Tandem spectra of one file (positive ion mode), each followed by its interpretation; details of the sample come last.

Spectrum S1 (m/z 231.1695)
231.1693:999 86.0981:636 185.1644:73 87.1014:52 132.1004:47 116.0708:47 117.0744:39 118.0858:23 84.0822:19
The ion is C11H23N2O3+. A better scan would help confirm this. tR 118 s.

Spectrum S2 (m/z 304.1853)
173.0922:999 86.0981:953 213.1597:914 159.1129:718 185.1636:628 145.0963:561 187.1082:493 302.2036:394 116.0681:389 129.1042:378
Ion C13H26N3O5+, likely [M+H]+ of C13H25N3O5; structure open. tR 119 s.

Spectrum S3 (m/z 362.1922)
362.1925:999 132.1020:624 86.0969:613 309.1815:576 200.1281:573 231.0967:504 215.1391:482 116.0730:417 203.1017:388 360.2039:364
Ion C15H28N3O7+, likely [M+H]+ of C15H27N3O7; structure open. A better scan would help confirm this. (p = 0.89). tR 120 s.
Peak assignments: 362.1925 C15H28N3O7+ (precursor); 231.0967 C9H15N2O5+ (loss of C6H13NO2); 215.1391 C10H19N2O3+ (loss of C5H9NO4); 203.1017 C8H15N2O4+ (loss of C7H13NO3); 200.1281 C10H18NO3+ (loss of C5H10N2O4); 132.1020 C6H14NO2+; 86.0969 C5H12N+

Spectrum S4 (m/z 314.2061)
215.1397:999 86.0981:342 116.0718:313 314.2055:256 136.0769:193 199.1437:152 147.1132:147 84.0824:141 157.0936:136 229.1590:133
Best ion formula, uncertain: C15H28N3O4+. Class: Carboxylic acids and derivatives. (p = 0.59). tR 124 s.
Peak assignments: 314.2055 C15H28N3O4+ (precursor); 215.1397 C10H19N2O3+ (loss of C5H9NO); 199.1437 C10H19N2O2+ (loss of C5H9NO2); 147.1132 C6H15N2O2+ (loss of C9H13NO2)

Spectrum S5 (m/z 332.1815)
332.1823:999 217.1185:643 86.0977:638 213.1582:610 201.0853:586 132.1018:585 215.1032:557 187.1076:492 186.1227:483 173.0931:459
The ion is C14H26N3O6+. A better scan would help confirm this. tR 119 s.

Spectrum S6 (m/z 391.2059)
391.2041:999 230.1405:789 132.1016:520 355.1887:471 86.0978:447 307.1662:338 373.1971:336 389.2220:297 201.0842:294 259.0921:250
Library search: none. Formula: undetermined. Mass differences fit H2O to 373.1971. tR 125 s.

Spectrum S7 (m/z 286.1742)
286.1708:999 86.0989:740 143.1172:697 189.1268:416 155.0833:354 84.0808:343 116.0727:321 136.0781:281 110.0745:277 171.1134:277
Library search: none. Formula: undetermined. Small ions: 84.0808 C5H10N+. Often a marker: 84.0808 (lysine or pipecolate immonium); isomers are possible. tR 125 s.

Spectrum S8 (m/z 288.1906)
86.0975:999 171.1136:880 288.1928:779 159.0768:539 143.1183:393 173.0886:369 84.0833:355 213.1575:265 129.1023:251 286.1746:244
Best ion formula, uncertain: C13H26N3O4+. tR 117 s.

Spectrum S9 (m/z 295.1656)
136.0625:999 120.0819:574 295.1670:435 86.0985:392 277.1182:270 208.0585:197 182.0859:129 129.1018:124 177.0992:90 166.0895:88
The ion is C15H23N2O4+. A better scan would help confirm this. tR 123 s.

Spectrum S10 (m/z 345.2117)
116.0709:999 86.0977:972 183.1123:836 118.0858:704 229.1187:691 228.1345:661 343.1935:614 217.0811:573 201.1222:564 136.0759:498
Best ion formula, uncertain: C15H29N4O5+. (p = 0.63). tR 117 s.
Peak assignments: 229.1187 C10H17N2O4+ (loss of C5H12N2O); 228.1345 C10H18N3O3+ (loss of C5H11NO2); 217.0811 C8H13N2O5+ (loss of C7H16N2); 201.1222 C9H17N2O3+ (loss of C6H12N2O2); 183.1123 C9H15N2O2+ (loss of C6H14N2O3); 136.0759 C8H10NO+; 118.0858 C5H12NO2+; 116.0709 C5H10NO2+

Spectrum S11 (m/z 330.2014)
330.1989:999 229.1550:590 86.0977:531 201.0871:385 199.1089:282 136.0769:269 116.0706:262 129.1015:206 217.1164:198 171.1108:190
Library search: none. Formula: undetermined. Small ions: 116.0706 C5H10NO2+. tR 125 s.

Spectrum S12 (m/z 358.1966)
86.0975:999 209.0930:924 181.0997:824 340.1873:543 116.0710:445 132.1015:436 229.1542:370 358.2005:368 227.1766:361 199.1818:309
Ion C16H28N3O6+, likely [M+H]+ of C16H27N3O6; structure open. tR 124 s.

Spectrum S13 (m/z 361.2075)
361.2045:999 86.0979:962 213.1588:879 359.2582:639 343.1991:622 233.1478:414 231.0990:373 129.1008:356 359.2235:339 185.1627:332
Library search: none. Formula: undetermined. Mass differences fit H2O to 343.1991. tR 118 s.

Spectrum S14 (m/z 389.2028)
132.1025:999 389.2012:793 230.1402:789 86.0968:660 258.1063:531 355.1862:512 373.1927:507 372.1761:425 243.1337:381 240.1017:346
Best ion formula, uncertain: C16H29N4O7+. (p = 0.77). tR 121 s.
Peak assignments: 389.2012 C16H29N4O7+ (precursor); 372.1761 C16H26N3O7+ (loss of NH3); 243.1337 C11H19N2O4+ (loss of C5H10N2O3); 240.1017 C15H14NO2+ (loss of CH15N3O5); 230.1402 C14H18N2O+•; 132.1025 C6H14NO2+; 86.0968 C5H12N+
Structure candidates for C16H28N4O7 [M+H]+, most likely first: Gln-Glu-Ile, CCC(C)C(NC(=O)C(CCC(=O)O)NC(=O)C(N)CCC(N)=O)C(=O)O, p=0.14; Glu-Gln-Ile, CCC(C)C(NC(=O)C(CCC(N)=O)NC(=O)C(N)CCC(=O)O)C(=O)O, p=0.05; not listed, p=0.81

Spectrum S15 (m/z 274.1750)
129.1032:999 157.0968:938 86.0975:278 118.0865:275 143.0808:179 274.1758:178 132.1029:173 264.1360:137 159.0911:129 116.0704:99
Best ion formula, uncertain: C12H24N3O4+. A better scan would help confirm this. (p = 0.83). tR 116 s.
Peak assignments: 159.0911 C10H11N2+ (loss of C2H13NO4); 157.0968 C7H13N2O2+ (loss of C5H11NO2); 143.0808 C6H11N2O2+ (loss of C6H13NO2); 129.1032 C6H13N2O+ (loss of C6H11NO3); 118.0865 C5H12NO2+ (loss of C7H12N2O2); 116.0704 C5H10NO2+ (loss of C7H14N2O2)
Structure candidates for C12H23N3O4 [M+H]+, most likely first: Ala-Ala-Leu, CC(C)CC(NC(=O)C(C)NC(=O)C(C)N)C(=O)O, p=0.09; Ala-Ala-Ile, CCC(C)C(NC(=O)C(C)NC(=O)C(C)N)C(=O)O, p=0.08; not listed, p=0.83

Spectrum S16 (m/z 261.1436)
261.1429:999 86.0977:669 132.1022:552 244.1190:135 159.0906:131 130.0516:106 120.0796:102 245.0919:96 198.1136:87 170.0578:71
The ion is C11H21N2O5+. A better scan would help confirm this. tR 122 s.

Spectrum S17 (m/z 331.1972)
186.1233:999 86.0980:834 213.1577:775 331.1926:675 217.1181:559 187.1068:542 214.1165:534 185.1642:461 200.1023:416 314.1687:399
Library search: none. Formula: undetermined. tR 116 s.

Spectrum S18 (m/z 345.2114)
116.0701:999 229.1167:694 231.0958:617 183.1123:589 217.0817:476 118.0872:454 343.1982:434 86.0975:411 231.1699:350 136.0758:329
Best ion formula, uncertain: C15H29N4O5+. (p = 0.63). tR 118 s.
Peak assignments: 231.1699 C11H23N2O3+ (loss of C4H6N2O2); 217.0817 C8H13N2O5+ (loss of C7H16N2); 183.1123 C9H15N2O2+ (loss of C6H14N2O3); 136.0758 C8H10NO+; 118.0872 C5H12NO2+; 116.0701 C5H10NO2+

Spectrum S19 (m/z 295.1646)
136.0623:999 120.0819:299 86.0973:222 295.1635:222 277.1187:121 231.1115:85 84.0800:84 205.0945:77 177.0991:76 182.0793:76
Tentatively H-Tyr-Leu-OH, CC(C)CC(NC(=O)C(N)Cc1ccc(O)cc1)C(=O)O or a related isomer (C15H22N2O4, [M+H]+). Class: Carboxylic acids and derivatives. A better scan would help confirm this. (p = 0.54). tR 122 s.
Peak assignments: 295.1635 C15H23N2O4+ (precursor); 231.1115 C13H15N2O2+ (loss of C2H8O2); 136.0623 C7H8N2O+•; 86.0973 C5H12N+; 84.0800 C5H10N+
Structure candidates for C15H22N2O4 [M+H]+, most likely first: H-Tyr-Leu-OH, CC(C)CC(NC(=O)C(N)Cc1ccc(O)cc1)C(=O)O, p=0.13; CCCCC(NC(=O)C(N)Cc1ccc(O)cc1)C(=O)O, p=0.06; H-Tyr-Ile-OH, CCC(C)C(NC(=O)C(N)Cc1ccc(O)cc1)C(=O)O, p=0.05; H-Leu-Tyr-OH, CC(C)CC(N)C(=O)NC(Cc1ccc(O)cc1)C(=O)O, p=0.05; not listed, p=0.71

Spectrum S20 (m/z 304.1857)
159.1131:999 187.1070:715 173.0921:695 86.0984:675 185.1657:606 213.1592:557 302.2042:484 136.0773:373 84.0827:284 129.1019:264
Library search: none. Formula candidates: C13H26N3O5+ (52% of fragment height). Small ions: 173.0921 C7H13N2O3+. tR 118 s.

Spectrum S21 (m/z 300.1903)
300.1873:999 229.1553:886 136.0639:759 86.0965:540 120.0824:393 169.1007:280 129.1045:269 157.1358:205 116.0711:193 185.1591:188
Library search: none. Formula: undetermined. Small ions: 116.0711 C5H10NO2+, 86.0965 C5H12N+. Often a marker: 86.0965 (leucine or isoleucine immonium); isomers are possible. tR 125 s.

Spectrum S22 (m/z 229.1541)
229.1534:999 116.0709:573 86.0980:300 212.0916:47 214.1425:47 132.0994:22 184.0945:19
Ion C11H21N2O3+, likely [M+H]+ of C11H20N2O3; structure open. Class: Carboxylic acids and derivatives. A better scan would help confirm this. (p = 0.93). tR 123 s.
Peak assignments: 229.1534 C11H21N2O3+ (precursor); 116.0709 C5H10NO2+ (loss of C6H11NO)
Structure candidates for C11H20N2O3 [M+H]+, most likely first: H-Ile-Pro-OH, CCC(C)C(N)C(=O)N1CCCC1C(=O)O, p=0.08; Leucylproline, CC(C)CC(N)C(=O)N1CCCC1C(=O)O, p=0.06; 1-[(2S)-2-aminohexanoyl]pyrrolidine-2-carboxylic acid, CCCCC(N)C(=O)N1CCCC1C(=O)O, p=0.03; not listed, p=0.83

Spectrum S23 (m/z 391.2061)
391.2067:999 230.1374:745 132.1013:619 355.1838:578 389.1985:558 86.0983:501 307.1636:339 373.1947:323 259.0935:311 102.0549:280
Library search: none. Formula: undetermined. Small ions: 102.0549 C4H8NO2+. tR 124 s.

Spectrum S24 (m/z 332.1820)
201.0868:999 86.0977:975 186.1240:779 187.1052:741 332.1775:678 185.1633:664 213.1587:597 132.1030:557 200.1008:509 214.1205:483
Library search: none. Formula: undetermined. Mass differences fit C6H10O4 to 186.1240. tR 118 s.

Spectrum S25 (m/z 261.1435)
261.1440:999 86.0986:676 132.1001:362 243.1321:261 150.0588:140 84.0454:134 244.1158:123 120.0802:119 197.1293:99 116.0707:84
The ion is C11H21N2O5+. tR 124 s.

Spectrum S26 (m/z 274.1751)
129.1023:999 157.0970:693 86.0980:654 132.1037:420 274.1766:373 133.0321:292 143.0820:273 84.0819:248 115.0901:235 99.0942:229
The ion is C12H24N3O4+. tR 119 s.

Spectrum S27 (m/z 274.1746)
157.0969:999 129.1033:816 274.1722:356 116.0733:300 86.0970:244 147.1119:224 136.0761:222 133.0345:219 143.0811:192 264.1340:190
Best ion formula, uncertain: C12H24N3O4+. A better scan would help confirm this. tR 117 s.

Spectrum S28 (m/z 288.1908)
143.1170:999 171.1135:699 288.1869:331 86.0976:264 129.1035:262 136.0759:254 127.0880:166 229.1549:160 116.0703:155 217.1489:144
Best ion formula, uncertain: C13H26N3O4+. A better scan would help confirm this. (p = 0.79). tR 119 s.
Peak assignments: 229.1549 C11H21N2O3+ (loss of C2H5NO); 171.1135 C8H15N2O2+ (loss of C5H11NO2); 143.1170 C7H15N2O+ (loss of C6H11NO3); 136.0759 C8H10NO+ (loss of C5H16N2O3); 116.0703 C5H10NO2+ (loss of C8H16N2O2)
Structure candidates for C13H25N3O4 [M+H]+, most likely first: Gly-Ile-Val, CCC(C)C(NC(=O)CN)C(=O)NC(C(=O)O)C(C)C, p=0.11; Gly-Leu-Val, CC(C)CC(NC(=O)CN)C(=O)NC(C(=O)O)C(C)C, p=0.03; Gly-Val-Ile, CCC(C)C(NC(=O)C(NC(=O)CN)C(C)C)C(=O)O, p=0.03; not listed, p=0.83

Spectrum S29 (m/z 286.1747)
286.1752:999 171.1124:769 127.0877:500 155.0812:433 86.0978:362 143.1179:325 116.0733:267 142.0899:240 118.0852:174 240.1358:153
The ion is C13H24N3O4+. A better scan would help confirm this. tR 122 s.

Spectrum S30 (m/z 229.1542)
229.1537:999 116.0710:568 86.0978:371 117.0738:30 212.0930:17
Ion C11H21N2O3+, likely [M+H]+ of C11H20N2O3; structure open. Class: Carboxylic acids and derivatives. A better scan would help confirm this. (p = 0.93). tR 120 s.
Peak assignments: 229.1537 C11H21N2O3+ (precursor); 116.0710 C5H10NO2+ (loss of C6H11NO)
Structure candidates for C11H20N2O3 [M+H]+, most likely first: H-Ile-Pro-OH, CCC(C)C(N)C(=O)N1CCCC1C(=O)O, p=0.17; Leucylproline, CC(C)CC(N)C(=O)N1CCCC1C(=O)O, p=0.13; not listed, p=0.70

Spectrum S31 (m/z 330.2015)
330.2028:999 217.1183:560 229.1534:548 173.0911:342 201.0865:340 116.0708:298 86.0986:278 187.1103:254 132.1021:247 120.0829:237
Best ion formula, uncertain: C15H28N3O5+. (p = 0.58). tR 124 s.
Peak assignments: 330.2028 C15H28N3O5+ (precursor); 229.1534 C11H21N2O3+ (loss of C4H7NO2); 217.1183 C9H17N2O4+ (loss of C6H11NO); 201.0865 C8H13N2O4+ (loss of C7H15NO); 173.0911 C7H13N2O3+ (loss of C8H15NO2); 132.1021 C6H14NO2+ (loss of C9H14N2O3); 116.0708 C5H10NO2+
Structure candidates for C15H27N3O5 [M+H]+, most likely first: Ile-Pro-Thr, CCC(C)C(N)C(=O)N1CCCC1C(=O)NC(C(=O)O)C(C)O, p=0.07; Leu-Pro-Thr, CC(C)CC(N)C(=O)N1CCCC1C(=O)NC(C(=O)O)C(C)O, p=0.06; Ile-Thr-Pro, CCC(C)C(N)C(=O)NC(C(=O)N1CCCC1C(=O)O)C(C)O, p=0.06; Leu-Thr-Pro, CC(C)CC(N)C(=O)NC(C(=O)N1CCCC1C(=O)O)C(C)O, p=0.04; CNC(C(=O)NC(C(=O)N1CCCC1C(=O)O)C(C)O)C(C)C (in silico), p=0.04; not listed, p=0.73

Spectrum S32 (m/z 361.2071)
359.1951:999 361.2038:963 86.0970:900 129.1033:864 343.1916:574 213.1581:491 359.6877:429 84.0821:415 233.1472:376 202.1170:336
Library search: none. Formula: undetermined. Small ions: 86.0970 C5H12N+. Often a marker: 86.0970 (leucine or isoleucine immonium); isomers are possible. tR 116 s.

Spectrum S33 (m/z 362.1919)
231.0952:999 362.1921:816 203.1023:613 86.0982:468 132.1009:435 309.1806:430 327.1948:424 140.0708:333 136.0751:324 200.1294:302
The ion is C15H28N3O7+. A better scan would help confirm this. tR 121 s.

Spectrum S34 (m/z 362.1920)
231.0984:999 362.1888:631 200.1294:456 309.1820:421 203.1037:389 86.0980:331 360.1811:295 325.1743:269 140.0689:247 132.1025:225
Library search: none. Formula: undetermined. Small ions: 132.1025 C6H14NO2+. tR 122 s.

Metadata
Sample origin: Mus musculus
Acquired on: maXis
Strain: C57Bl/6
Antibiotics: none
Extract: ethanol-water (9:1)
Method: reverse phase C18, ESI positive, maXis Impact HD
Material: feces
Time: 6 months
Treatment: high-fat diet
Genotype: Iga knockout
Health: T1d, NASH driven HCC, no IgA
Dataset: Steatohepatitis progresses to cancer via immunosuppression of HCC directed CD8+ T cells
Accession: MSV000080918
